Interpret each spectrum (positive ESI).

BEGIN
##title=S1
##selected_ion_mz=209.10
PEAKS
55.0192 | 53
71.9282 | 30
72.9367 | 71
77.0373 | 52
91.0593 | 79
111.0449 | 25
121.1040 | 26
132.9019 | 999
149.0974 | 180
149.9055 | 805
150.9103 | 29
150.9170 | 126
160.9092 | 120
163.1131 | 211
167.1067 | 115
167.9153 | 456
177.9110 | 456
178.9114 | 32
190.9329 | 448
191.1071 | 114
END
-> Likely inorganic or metal-containing ion. Retention 9.0 min.

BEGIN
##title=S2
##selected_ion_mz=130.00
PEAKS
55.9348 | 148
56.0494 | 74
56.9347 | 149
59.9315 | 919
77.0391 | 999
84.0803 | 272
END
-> Likely inorganic or metal-containing ion. This scan alone may not settle the call. Retention 9.0 min.

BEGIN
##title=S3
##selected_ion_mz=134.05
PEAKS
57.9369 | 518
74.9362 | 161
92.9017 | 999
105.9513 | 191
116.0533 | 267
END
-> Likely inorganic or metal-containing ion. This scan alone may not settle the call. Retention 9.0 min.

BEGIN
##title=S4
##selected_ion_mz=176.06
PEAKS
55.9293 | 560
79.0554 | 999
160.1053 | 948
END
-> Likely inorganic or metal-containing ion. This scan alone may not settle the call. Retention 9.0 min.

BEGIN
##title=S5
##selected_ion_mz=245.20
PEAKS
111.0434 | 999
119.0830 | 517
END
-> Likely inorganic or metal-containing ion. This scan alone may not settle the call. Retention 9.0 min.

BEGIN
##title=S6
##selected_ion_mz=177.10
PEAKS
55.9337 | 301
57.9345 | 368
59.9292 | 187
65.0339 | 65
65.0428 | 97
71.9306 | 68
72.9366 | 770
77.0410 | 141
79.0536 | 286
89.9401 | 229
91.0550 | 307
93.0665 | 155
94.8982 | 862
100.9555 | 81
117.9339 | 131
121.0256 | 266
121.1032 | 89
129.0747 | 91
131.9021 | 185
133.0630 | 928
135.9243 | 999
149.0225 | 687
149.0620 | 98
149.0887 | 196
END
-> Likely inorganic or metal-containing ion. This scan alone may not settle the call. Retention 9.0 min.

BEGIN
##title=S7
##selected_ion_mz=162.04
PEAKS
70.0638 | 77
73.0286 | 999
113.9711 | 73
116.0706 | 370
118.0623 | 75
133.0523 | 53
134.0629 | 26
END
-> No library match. No formula scored well. By mass alone: 73.0286 C3H5O2+. Retention 9.0 min.

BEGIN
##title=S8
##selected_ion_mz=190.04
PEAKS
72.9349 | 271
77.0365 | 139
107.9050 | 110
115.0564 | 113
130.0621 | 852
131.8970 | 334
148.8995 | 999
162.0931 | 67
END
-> Likely inorganic or metal-containing ion. Retention 9.0 min.

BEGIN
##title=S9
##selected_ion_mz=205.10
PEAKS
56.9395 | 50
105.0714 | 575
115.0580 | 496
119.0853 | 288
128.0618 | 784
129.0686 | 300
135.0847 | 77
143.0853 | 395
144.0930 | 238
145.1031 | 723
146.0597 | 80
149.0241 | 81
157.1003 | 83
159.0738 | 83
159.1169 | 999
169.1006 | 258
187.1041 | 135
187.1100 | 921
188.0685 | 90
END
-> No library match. No formula scored well. By mass alone: 143.0853 C11H11+. Retention 9.0 min.

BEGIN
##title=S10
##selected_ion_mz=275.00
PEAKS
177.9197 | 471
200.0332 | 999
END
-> Likely inorganic or metal-containing ion. This scan alone may not settle the call. Retention 9.0 min.

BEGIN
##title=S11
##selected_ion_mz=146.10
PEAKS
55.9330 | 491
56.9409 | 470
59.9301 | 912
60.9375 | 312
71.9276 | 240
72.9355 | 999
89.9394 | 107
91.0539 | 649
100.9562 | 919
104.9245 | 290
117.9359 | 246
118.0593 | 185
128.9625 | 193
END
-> Likely inorganic or metal-containing ion. Retention 9.0 min.

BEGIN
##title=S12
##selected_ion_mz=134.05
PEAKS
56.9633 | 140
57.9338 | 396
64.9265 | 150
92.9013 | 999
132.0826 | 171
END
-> Likely inorganic or metal-containing ion. This scan alone may not settle the call. Retention 9.0 min.

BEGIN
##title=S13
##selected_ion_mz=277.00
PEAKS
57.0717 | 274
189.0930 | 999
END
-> Likely inorganic or metal-containing ion. This scan alone may not settle the call. Retention 9.0 min.

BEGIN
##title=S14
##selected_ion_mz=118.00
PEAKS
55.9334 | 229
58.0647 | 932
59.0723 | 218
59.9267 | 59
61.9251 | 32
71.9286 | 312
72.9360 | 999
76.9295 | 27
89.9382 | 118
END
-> Likely inorganic or metal-containing ion. Retention 9.0 min.

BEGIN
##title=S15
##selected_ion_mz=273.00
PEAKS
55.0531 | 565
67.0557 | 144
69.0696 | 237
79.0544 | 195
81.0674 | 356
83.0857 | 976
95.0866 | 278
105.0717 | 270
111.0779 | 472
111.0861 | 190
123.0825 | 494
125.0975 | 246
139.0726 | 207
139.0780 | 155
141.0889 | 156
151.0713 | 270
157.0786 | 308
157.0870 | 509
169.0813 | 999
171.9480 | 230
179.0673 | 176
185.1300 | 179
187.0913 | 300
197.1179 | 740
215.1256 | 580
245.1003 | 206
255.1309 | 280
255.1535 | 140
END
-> Likely inorganic or metal-containing ion. This scan alone may not settle the call. Retention 9.0 min.

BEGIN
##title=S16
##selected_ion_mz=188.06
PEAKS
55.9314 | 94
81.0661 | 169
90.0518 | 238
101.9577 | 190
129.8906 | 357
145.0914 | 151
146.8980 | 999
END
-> Likely inorganic or metal-containing ion. Retention 9.0 min.

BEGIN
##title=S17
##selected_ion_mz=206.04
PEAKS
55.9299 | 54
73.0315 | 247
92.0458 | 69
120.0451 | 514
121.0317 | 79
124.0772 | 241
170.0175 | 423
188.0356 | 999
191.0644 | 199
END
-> Likely inorganic or metal-containing ion. This scan alone may not settle the call. Retention 9.0 min.

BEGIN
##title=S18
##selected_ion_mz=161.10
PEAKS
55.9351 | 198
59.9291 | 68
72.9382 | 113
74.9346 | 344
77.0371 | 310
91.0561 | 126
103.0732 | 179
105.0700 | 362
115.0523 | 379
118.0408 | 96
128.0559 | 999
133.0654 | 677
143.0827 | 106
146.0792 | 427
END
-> Likely inorganic or metal-containing ion. This scan alone may not settle the call. Retention 9.0 min.

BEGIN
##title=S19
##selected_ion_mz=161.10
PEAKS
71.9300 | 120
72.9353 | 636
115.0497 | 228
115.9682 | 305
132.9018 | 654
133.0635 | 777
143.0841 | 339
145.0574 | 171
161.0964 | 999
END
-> Likely inorganic or metal-containing ion. This scan alone may not settle the call. Retention 9.0 min.

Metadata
Source: Mus musculus
Instrument: ABI Sciex 5600 TripleTOF
Preparation in this study: Serum extracted with 4 volumes cold methanol with deuterated internal standards, dried, redissolved in 10% acetonitrile; reversed-phase UPLC BEH C18, ABI Sciex 5600 TripleTOF.
Genotype: wild type
Material: serum
Treatment: none (chow diet)
Sample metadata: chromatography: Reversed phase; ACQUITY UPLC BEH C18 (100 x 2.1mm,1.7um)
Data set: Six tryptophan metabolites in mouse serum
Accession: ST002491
